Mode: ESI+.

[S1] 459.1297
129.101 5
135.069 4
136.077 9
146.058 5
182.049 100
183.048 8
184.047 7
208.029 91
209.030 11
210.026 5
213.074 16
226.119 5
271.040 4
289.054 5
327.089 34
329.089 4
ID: Likely CSc1nc(NC(=O)NC(C(=O)O)C(C)O)c2ncn(C3OC(CO)C(O)C3O)c2n1 (C16H22N6O8S, [M+H]+). Class: Purine nucleosides. Estimated probability 0.72. Eluted at 3.3 min.
Fragment ions: 184.047 C5H6N5O3+; 208.029 C7H6N5OS+; 210.026 C6H4N5O4+; 226.119 C10H16N3O3+
Chance of each structure for C16H22N6O8S [M+H]+: CSc1nc(NC(=O)NC(C(=O)O)C(C)O)c2ncn(C3OC(CO)C(O)C3O)c2n1 0.72; something else 0.28

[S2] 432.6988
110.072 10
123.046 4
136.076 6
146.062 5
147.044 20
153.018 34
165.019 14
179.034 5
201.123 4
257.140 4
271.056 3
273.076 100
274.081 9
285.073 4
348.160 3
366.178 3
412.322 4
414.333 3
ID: Low-mass fragments fit 136.076 C8H10NO+, 110.072 C5H8N3+. Eluted at 4.0 min.

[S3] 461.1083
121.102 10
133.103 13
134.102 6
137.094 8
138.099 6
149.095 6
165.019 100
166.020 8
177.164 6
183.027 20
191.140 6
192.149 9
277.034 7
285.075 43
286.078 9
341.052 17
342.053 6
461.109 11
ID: Tentative composition C22H21O11+. Estimated probability 0.78. Eluted at 4.2 min.
Fragment ions: 121.102 C9H13+; 165.019 C8H5O4+; 277.034 C13H9O7+; 285.075 C16H13O5+; 461.109 C22H21O11+ (precursor)

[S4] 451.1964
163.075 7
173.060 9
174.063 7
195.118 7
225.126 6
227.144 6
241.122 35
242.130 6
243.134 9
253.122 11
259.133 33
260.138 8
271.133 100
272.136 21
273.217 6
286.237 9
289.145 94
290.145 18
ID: C23H31O9+; most likely C23H30O9 as [M+H]+. No structure assigned. Estimated probability 0.83. Eluted at 4.3 min.
Fragment ions: 163.075 C10H11O2+; 173.060 C11H9O2+; 227.144 C16H19O+; 241.122 C16H17O2+; 253.122 C17H17O2+; 259.133 C16H19O3+; 271.133 C17H19O3+

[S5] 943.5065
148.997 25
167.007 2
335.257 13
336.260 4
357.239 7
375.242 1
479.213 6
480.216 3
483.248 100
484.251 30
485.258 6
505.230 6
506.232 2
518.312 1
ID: Tentatively CCC=CCC=CCC=CCCCCCCCC(=O)OCC(O)COP(=O)(O)OCC or a related isomer (C23H41O7P, [2M+Na]+). Class: Glycerophospholipids. This ion alone may not settle the call. Estimated probability 0.51. Eluted at 7.0 min.
Fragment ions: 148.997 C2H7NaO4P+; 335.257 C19H36NaO3+

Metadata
Source given for the study: food metagenome
Instrument: maXis
Study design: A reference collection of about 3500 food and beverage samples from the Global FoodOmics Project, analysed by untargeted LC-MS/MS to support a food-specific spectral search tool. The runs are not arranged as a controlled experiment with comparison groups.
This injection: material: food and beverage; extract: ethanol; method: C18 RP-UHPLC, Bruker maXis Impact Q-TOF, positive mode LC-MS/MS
Dataset: Global Foodomics dataset 3500
